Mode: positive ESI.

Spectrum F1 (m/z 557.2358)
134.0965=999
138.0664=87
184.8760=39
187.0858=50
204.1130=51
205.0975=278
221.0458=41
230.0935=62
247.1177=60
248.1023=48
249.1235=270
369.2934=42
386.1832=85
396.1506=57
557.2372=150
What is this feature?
Low-mass fragments fit 138.0664 C6H8N3O+, 134.0965 C9H12N+. Candidate ion formulas, none certain: C26H33N6O8+ 0.12. RT 145 s.

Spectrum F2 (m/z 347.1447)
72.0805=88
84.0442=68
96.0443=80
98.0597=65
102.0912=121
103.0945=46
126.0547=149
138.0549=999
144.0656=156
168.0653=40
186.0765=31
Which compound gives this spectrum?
Likely (NAM)-A, CC(=O)NC1C(O)OC(CO)C(O)C1OC(C)C(=O)NC(C)C(=O)O or a close isomer (C14H24N2O9, [M+H-H2O]+). Class: Organooxygen compounds. RT 141 s.
Chance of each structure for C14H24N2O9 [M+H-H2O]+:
- (NAM)-A, CC(=O)NC1C(O)OC(CO)C(O)C1OC(C)C(=O)NC(C)C(=O)O: 0.50
- not listed: 0.50
Annotated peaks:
- m/z 72.0805 C4H10N+
- m/z 84.0442 C4H6NO+
- m/z 96.0443 C5H6NO+
- m/z 98.0597 C5H8NO+
- m/z 102.0912 C5H12NO+
- m/z 126.0547 C6H8NO2+
- m/z 138.0549 C7H8NO2+
- m/z 144.0656 C6H10NO3+
- m/z 168.0653 C8H10NO3+ loss of C6H13NO5

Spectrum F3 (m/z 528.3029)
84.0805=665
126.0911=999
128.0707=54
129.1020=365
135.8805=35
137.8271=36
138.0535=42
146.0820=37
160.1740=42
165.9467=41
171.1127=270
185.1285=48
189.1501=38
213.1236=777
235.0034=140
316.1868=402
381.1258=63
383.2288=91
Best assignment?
Ion formula probably C24H42N5O8+. RT 141 s.
Annotated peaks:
- m/z 84.0805 C5H10N+
- m/z 126.0911 C7H12NO+
- m/z 128.0707 C6H10NO2+
- m/z 129.1020 C6H13N2O+
- m/z 171.1127 C8H15N2O2+
- m/z 185.1285 C9H17N2O2+
- m/z 213.1236 C10H17N2O3+
- m/z 316.1868 C14H26N3O5+
- m/z 383.2288 C18H31N4O5+ loss of C6H11NO3

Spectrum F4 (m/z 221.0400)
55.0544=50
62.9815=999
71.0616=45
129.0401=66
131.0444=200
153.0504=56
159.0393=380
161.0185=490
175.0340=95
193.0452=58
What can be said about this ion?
Mass differences fit C2H4O2 to 161.0185. Low-mass fragments fit 55.0544 C4H7+. RT 173 s.

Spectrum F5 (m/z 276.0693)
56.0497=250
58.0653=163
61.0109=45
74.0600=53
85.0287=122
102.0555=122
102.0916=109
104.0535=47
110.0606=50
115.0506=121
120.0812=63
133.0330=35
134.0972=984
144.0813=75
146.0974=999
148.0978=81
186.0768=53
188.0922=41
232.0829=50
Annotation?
Low-mass fragments fit 120.0812 C8H10N+, 115.0506 C4H7N2O2+, 102.0555 C4H8NO2+, 85.0287 C4H5O2+, 74.0600 C3H8NO+, 58.0653 C3H8N+, 56.0497 C3H6N+. RT 141 s.

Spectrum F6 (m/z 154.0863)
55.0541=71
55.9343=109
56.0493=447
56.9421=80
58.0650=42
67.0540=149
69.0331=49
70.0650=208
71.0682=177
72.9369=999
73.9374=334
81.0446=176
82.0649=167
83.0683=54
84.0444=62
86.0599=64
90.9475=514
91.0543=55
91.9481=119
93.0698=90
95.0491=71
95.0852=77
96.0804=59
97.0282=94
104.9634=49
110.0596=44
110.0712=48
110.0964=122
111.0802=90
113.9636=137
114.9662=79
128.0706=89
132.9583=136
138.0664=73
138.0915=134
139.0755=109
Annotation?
Ion formula probably C8H12NO2+. Much of the strong signal is not assigned to this ion. RT 156 s.

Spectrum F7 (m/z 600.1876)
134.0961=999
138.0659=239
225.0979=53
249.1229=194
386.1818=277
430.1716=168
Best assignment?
Low-mass fragments fit 138.0659 C6H8N3O+, 134.0961 C9H12N+. RT 159 s.

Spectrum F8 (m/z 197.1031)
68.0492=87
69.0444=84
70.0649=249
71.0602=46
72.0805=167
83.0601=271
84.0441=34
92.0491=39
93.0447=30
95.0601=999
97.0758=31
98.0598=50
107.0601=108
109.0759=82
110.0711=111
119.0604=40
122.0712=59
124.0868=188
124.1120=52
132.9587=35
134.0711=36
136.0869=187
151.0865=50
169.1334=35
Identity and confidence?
Ion formula probably C8H13N4O2+. This ion alone may not settle the call. RT 142 s.
Annotated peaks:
- m/z 68.0492 C4H6N+ loss of C4H7N3O2
- m/z 69.0444 C3H5N2+ loss of C5H8N2O2
- m/z 70.0649 C4H8N+ loss of C4H5N3O2
- m/z 71.0602 C3H7N2+ loss of C5H6N2O2
- m/z 72.0805 C4H10N+ loss of C4H3N3O2
- m/z 83.0601 C4H7N2+ loss of C4H6N2O2
- m/z 95.0601 C5H7N2+ loss of C3H6N2O2
- m/z 98.0598 C5H8NO+ loss of C3H5N3O
- m/z 107.0601 C6H7N2+ loss of C2H6N2O2
- m/z 109.0759 C6H9N2+ loss of C2H4N2O2
- m/z 110.0711 C5H8N3+ loss of C3H5NO2
- m/z 122.0712 C6H8N3+ loss of C2H5NO2
- m/z 124.0868 C6H10N3+ loss of C2H3NO2
- m/z 136.0869 C7H10N3+ loss of CH3NO2

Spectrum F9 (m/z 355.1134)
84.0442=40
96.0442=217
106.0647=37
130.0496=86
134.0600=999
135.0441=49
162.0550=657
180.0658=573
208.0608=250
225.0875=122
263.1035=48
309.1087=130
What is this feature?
Ion formula probably C15H19N2O8+. RT 163 s.
Annotated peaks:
- m/z 96.0442 C5H6NO+
- m/z 130.0496 C5H8NO3+
- m/z 134.0600 C8H8NO+
- m/z 135.0441 C8H7O2+
- m/z 162.0550 C9H8NO2+ loss of C6H11NO6
- m/z 180.0658 C9H10NO3+ loss of C6H9NO5
- m/z 208.0608 C10H10NO4+ loss of C5H9NO4
- m/z 225.0875 C10H13N2O4+ loss of C5H6O4
- m/z 309.1087 C14H17N2O6+ loss of CH2O2

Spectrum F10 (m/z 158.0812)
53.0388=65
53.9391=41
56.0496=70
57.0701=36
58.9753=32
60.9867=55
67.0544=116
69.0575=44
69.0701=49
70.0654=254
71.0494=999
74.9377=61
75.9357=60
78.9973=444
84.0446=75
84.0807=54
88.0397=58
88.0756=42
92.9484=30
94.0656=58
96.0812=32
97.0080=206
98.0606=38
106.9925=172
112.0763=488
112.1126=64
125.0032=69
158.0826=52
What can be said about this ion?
C7H12NO3+; most likely C7H11NO3 as [M+H]+. No structure assigned. RT 131 s.
Annotated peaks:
- m/z 53.0388 C4H5+ loss of C3H7NO3
- m/z 56.0496 C3H6N+ loss of C4H6O3
- m/z 67.0544 C5H7+ loss of C2H5NO3
- m/z 69.0701 C5H9+ loss of C2H3NO3
- m/z 70.0654 C4H8N+ loss of C3H4O3
- m/z 71.0494 C4H7O+ loss of C3H5NO2
- m/z 84.0446 C4H6NO+ loss of C3H6O2
- m/z 84.0807 C5H10N+ loss of C2H2O3
- m/z 88.0397 C3H6NO2+ loss of C4H6O
- m/z 88.0756 C4H10NO+ loss of C3H2O2
- m/z 94.0656 C6H8N+ loss of CH2O2 + H2O
- m/z 112.0763 C6H10NO+ loss of CH2O2
- m/z 158.0826 C7H12NO3+ (precursor)

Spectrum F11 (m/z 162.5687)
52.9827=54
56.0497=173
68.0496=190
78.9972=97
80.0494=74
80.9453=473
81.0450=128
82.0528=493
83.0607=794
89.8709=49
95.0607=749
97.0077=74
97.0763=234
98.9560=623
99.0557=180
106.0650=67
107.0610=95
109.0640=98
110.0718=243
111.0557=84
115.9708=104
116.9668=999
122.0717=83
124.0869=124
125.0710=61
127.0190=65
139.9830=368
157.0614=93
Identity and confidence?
No annotation. RT 142 s.

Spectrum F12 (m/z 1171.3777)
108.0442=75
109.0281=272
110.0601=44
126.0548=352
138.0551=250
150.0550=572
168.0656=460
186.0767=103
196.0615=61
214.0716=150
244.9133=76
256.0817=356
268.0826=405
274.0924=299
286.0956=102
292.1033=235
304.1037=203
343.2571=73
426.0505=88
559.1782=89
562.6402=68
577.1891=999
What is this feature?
Low-mass fragments fit 168.0656 C8H10NO3+, 138.0551 C7H8NO2+, 126.0548 C6H8NO2+, 109.0281 C6H5O2+, 108.0442 C6H6NO+. RT 172 s.

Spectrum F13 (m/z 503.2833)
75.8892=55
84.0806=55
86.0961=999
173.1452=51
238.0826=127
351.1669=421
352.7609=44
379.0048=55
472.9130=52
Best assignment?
Low-mass fragments fit 86.0961 C5H12N+, 84.0806 C5H10N+. Commonly read as 86.0961 (leucine or isoleucine immonium), though other structures fit. RT 151 s.

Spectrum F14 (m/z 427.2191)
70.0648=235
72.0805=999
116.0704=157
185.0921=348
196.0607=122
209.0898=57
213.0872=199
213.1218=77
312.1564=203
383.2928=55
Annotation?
Tentatively Asp-Val-Pro-Pro, CC(C)C(NC(=O)C(N)CC(=O)O)C(=O)N1CCCC1C(=O)N1CCCC1C(=O)O or a related isomer (C19H30N4O7, [M+H]+). RT 157 s.
Annotated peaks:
- m/z 70.0648 C4H8N+
- m/z 72.0805 C4H10N+
- m/z 116.0704 C5H10NO2+
- m/z 185.0921 C8H13N2O3+
- m/z 196.0607 C9H10NO4+
- m/z 213.0872 C9H13N2O4+
- m/z 312.1564 C16H24O6+•

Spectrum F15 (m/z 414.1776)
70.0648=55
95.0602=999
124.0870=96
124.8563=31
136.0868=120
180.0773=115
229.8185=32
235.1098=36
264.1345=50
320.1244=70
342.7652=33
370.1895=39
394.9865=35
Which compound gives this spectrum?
Candidate ion formulas, none certain: C20H24N5O5+ 0.56. If right, neutral C20H23N5O5, [M+H]+. Assuming C20H24N5O5+: peaks explained: 320.1244 C15H18N3O5+, 264.1345 C13H18N3O3+, 180.0773 C8H10N3O2+, 136.0868 C7H10N3+, 124.0870 C6H10N3+, 95.0602 C5H7N2+, 70.0648 C4H8N+. RT 130 s.

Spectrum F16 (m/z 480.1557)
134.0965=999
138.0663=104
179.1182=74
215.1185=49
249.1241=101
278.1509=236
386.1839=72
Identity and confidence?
Low-mass fragments fit 138.0663 C6H8N3O+, 134.0965 C9H12N+. RT 131 s.

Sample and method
Source: Amycolatopsis japonicum
Instrument: Orbitrap ID-X
Preparation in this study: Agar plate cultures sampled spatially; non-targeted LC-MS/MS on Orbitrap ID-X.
Run details: setting: agar plate; genotype: EDDS gene deletion mutant
Project: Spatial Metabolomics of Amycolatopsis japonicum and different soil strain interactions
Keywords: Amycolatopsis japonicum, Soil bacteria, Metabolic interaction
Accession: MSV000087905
